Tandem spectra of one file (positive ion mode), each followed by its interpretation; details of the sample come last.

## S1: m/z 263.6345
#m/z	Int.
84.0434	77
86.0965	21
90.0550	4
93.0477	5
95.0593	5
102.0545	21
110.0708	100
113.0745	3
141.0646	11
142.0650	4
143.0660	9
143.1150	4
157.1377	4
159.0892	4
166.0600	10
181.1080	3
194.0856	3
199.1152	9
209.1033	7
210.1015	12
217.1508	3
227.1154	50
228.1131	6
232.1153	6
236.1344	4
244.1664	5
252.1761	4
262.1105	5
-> No formula scored well. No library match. Eluted at 0.7 min.

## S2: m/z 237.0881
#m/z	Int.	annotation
86.0967	12
94.0629	9
101.0560	11
105.0668	13
117.0613	8
118.0634	25
119.0641	6
120.0416	13
120.0805	19
128.0715	11	C6H10NO2+
130.0644	22	C9H8N+
132.0801	100	C9H10N+
136.0764	34	C8H10NO+
137.0726	5
146.0585	84	C9H8NO+ (loss of C2H5NO3)
150.0578	11
150.0933	6
159.0928	6
164.0687	19
174.0551	50	C10H8NO2+ (loss of CH5NO2)
178.0866	28	C10H12NO2+ (loss of CHNO2)
190.0958	7
192.0660	26	C10H10NO3+ (loss of CH3NO)
192.0899	6
193.0643	6
202.0503	9	C11H8NO3+ (loss of H2O + NH3)
220.0638	13
222.1048	8
-> [M+H]+ of C11H12N2O4, probably Formylkynurenine, NC(CC(=O)c1ccccc1NC=O)C(=O)O. Eluted at 0.6 min.
Structure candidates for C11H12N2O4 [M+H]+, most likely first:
Formylkynurenine, NC(CC(=O)c1ccccc1NC=O)C(=O)O: 0.78
NC(=O)c1ccccc1NC(=O)CCC(=O)O: 0.08
4-(2-aminophenyl)-2-formamido-4-oxobutanoic acid, Nc1ccccc1C(=O)CC(NC=O)C(=O)O: 0.03
something else: 0.11

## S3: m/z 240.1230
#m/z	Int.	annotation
103.0555	4
105.0689	4	C8H9+
115.0528	3
117.0589	8
120.0792	10
130.0639	15	C9H8N+
131.0691	4
132.0800	100	C9H10N+
133.0813	6
150.0925	4
176.1006	3
178.0858	82	C10H12NO2+ (loss of C2H6O2)
179.0901	5
208.0792	2
208.1105	4
222.1144	24
223.1189	3
-> Tentatively CC(NC(Cc1ccccc1)C(=O)O)C(O)O or a related isomer (C12H17NO4, [M+H]+). Likely class: Carboxylic acids and derivatives. Eluted at 0.5 min.
Structure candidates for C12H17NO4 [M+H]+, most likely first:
CC(NC(Cc1ccccc1)C(=O)O)C(O)O: 0.50
2-(2,3-dihydroxypropylamino)-3-phenylpropanoic acid, O=C(O)C(Cc1ccccc1)NCC(O)CO: 0.10
3-hydroxy-2-[(2-hydroxy-2-phenylethyl)amino]butanoic acid, CC(O)C(NCC(O)c1ccccc1)C(=O)O: 0.08
something else: 0.32

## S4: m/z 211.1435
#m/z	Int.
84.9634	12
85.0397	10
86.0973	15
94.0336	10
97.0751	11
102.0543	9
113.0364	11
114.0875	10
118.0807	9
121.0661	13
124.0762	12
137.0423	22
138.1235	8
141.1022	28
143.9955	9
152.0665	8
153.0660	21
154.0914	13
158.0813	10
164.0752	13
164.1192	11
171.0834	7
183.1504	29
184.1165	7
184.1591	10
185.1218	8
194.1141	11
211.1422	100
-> Tentative composition C11H19N2O2+. Eluted at 0.7 min.

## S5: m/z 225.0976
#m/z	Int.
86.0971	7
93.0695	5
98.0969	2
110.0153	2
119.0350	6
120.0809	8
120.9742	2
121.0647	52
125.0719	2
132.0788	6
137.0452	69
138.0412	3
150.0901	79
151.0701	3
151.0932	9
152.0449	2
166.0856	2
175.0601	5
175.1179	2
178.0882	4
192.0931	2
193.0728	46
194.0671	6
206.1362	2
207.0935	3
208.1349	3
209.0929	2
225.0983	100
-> Tentative formulas, best first: C9H13N4O3+ 0.84. The first would be C9H12N4O3 as [M+H]+. Assuming C9H13N4O3+: fragments: 193.0728 C8H9N4O2+, 175.0601 C8H7N4O+, 137.0452 C5H5N4O+, 119.0350 C5H3N4+, 93.0695 C7H9+. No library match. Eluted at 0.5 min.

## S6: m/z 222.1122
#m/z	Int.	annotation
84.0434	9	C4H6NO+
86.0944	9
102.0481	8
105.0690	10	C8H9+
107.0461	12
112.0878	9
117.0702	14	C9H9+
117.1070	9
118.0696	11
120.0750	9
124.0383	10	C6H6NO2+ (loss of C6H10O)
130.0637	67	C9H8N+ (loss of C3H8O3)
132.0442	35	C8H6NO+ (loss of C4H10O2)
132.0792	85	C9H10N+ (loss of C3H6O3)
134.0945	8
136.0743	16	C8H10NO+ (loss of C4H6O2)
157.0790	11
158.0320	9
158.0580	39
160.1105	10	C11H14N+ (loss of CH2O3)
171.0873	10
174.8919	9
175.0845	52
177.0950	12
178.0862	100	C10H12NO2+ (loss of C2H4O)
178.1220	23	C11H16NO+ (loss of CO2)
179.0862	9
207.1532	8
-> C12H16NO3+; most likely C12H15NO3 as [M+H]+. No structure assigned. Eluted at 0.6 min.

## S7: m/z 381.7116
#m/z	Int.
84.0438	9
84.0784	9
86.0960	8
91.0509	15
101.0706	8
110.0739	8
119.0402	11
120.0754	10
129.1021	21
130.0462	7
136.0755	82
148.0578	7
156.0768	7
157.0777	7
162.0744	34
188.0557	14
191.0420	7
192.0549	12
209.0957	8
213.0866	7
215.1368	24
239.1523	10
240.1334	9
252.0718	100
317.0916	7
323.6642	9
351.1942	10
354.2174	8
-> Fragments with one fitting formula: 101.0706 C4H9N2O+, 86.0960 C5H12N+, 84.0438 C4H6NO+. No formula scored well. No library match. Eluted at 0.7 min.

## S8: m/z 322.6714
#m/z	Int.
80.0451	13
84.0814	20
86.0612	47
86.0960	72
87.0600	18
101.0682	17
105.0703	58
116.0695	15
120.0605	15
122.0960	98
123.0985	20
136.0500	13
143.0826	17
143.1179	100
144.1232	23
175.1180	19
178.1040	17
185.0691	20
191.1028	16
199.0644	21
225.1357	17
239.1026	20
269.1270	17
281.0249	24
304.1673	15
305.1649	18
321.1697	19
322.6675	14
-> Fragments with one fitting formula: 122.0960 C8H12N+, 116.0695 C5H10NO2+, 105.0703 C8H9+, 86.0960 C5H12N+, 84.0814 C5H10N+. Possible markers: 86.0960 (leucine or isoleucine immonium), 84.0814 (lysine or pipecolate immonium). No formula scored well. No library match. Eluted at 0.6 min.

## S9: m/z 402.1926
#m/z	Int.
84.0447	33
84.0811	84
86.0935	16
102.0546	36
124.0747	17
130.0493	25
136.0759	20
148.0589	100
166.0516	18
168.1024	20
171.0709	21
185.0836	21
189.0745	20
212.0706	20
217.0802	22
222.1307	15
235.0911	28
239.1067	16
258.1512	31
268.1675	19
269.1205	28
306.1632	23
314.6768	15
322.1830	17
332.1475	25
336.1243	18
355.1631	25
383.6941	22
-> Mass differences fit C6H12O6 to 222.1307. Fragments with one fitting formula: 136.0759 C8H10NO+, 130.0493 C5H8NO3+, 102.0546 C4H8NO2+, 84.0811 C5H10N+, 84.0447 C4H6NO+. Possible markers: 136.0759 (tyrosine immonium), 84.0811 (lysine or pipecolate immonium), 84.0447 (glutamate or glutamine fragment). No formula scored well. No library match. Eluted at 0.7 min.

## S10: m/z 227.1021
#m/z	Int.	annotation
84.0428	24
86.0977	4
96.0664	4
98.0585	5
101.1125	5
102.0627	4
116.0709	13	C5H10NO2+
121.0617	10
122.0571	5
125.0682	6
150.0931	12
157.1352	7
158.0705	4
163.9332	4
166.0947	14
168.0653	4	C8H10NO3+ (loss of C2H5NO)
180.1143	4
180.1433	4
181.0978	24	C9H13N2O2+ (loss of CH2O2)
182.0945	4
188.1409	5
190.1445	4
208.0817	4
209.0914	100	C10H13N2O3+ (loss of H2O)
209.8897	4
210.0902	13
217.1377	4
227.1048	27
-> C10H15N2O4+; most likely C10H14N2O4 as [M+H]+. No structure assigned. Eluted at 0.6 min.

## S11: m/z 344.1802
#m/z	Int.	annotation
81.0422	14
84.0797	52	C5H10N+
86.0956	13	C5H12N+
97.0839	14
102.0523	16
110.0706	100	C5H8N3+
116.0640	15
120.0806	25
129.1016	44	C6H13N2O+
130.0858	23	C6H12NO2+
147.1134	15	C6H15N2O2+
183.1115	14	C9H15N2O2+
195.0789	11	C14H11O+
199.1066	27	C9H15N2O3+
217.1340	21	C13H17N2O+
227.1026	49	C10H15N2O4+
229.1179	21	C10H17N2O4+
244.1631	74	C11H22N3O3+
247.1329	18
272.1322	13
274.1533	22
313.1924	14
316.8398	15
320.1459	14
320.1583	14
334.6822	15
341.1799	15
344.1796	49	precursor
-> C15H26N3O6+; most likely C15H25N3O6 as [M+H]+. No structure assigned. Eluted at 0.7 min.

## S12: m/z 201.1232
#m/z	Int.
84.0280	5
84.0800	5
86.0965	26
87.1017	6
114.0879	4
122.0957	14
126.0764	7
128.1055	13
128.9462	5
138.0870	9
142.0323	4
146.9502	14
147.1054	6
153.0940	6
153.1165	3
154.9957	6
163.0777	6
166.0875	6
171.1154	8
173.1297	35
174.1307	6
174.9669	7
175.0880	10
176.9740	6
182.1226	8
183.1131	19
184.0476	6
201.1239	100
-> C9H17N2O3+; most likely C9H16N2O3 as [M+H]+. No structure assigned. Eluted at 0.7 min.

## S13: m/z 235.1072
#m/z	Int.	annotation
84.0777	6
91.0515	8
107.0478	85	C7H7O+
129.0667	37
129.1017	13
132.0741	5
134.9206	7
136.0745	100	C8H10NO+ (loss of C4H5NO2)
137.0702	7	C7H9N2O+ (loss of C5H6O2)
146.0271	7
147.0415	12
154.0562	6
158.0575	6
160.0591	5
162.0925	16
163.0677	7
166.0807	6
168.0750	7
173.1123	5
174.0364	6
176.0754	5
192.0229	8
195.9163	6
207.0834	7
207.1182	20
212.0845	7
217.1159	11
235.1084	48	precursor
-> C12H15N2O3+; most likely C12H14N2O3 as [M+H]+. No structure assigned. Likely class: Carboxylic acids and derivatives. Eluted at 0.7 min.
Structure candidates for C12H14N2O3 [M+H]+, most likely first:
cyclo(L-Tyr-Ala), CC1NC(=O)C(Cc2ccc(O)cc2)NC1=O: 0.20
something else: 0.80

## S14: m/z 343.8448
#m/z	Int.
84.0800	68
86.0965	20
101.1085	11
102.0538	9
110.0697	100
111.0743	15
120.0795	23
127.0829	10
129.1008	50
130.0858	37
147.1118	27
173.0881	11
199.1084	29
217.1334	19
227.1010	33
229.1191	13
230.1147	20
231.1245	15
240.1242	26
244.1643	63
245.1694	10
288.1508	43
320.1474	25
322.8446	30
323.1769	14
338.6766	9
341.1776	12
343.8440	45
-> Fragments with one fitting formula: 102.0538 C4H8NO2+, 86.0965 C5H12N+, 84.0800 C5H10N+. Possible markers: 86.0965 (leucine or isoleucine immonium), 84.0800 (lysine or pipecolate immonium). No formula scored well. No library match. Eluted at 0.7 min.

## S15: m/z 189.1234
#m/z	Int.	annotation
79.0159	13
82.0675	9
86.0963	46	C5H12N+
89.0430	7
99.9474	6
108.9960	7
110.0702	9
111.0801	9	C7H11O+ (loss of CH6N2O2)
112.0868	7
112.9619	5
132.1018	100	C6H14NO2+ (loss of C2H3NO)
133.1002	11
136.9610	11
140.0831	8
141.0666	8	C6H9N2O2+ (loss of C2H8O)
141.9540	4
143.1171	54	C7H15N2O+ (loss of CH2O2)
144.0776	8
144.1016	24	C7H14NO2+ (loss of CH3NO)
159.9673	9
168.0789	7
189.1220	15	precursor
-> Tentatively Gly-Leu, CC(C)CC(NC(=O)CN)C(=O)O or a related isomer (C8H16N2O3, [M+H]+). Likely class: Carboxylic acids and derivatives. Eluted at 0.6 min.
Structure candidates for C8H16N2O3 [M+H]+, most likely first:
Gly-Leu, CC(C)CC(NC(=O)CN)C(=O)O: 0.55
Gly-Ile, CCC(C)C(NC(=O)CN)C(=O)O: 0.06
something else: 0.39

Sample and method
Organism listed for the study: Homo sapiens
MS platform: maXis
Strain: Escherichia coli MS 115-1
Medium: reinforced clostridial medium
Extract: SPE, 100% methanol elution
Method: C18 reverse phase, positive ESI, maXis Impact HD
Material: culture supernatant
Setting: aerobic
Study: HMP cultures full set
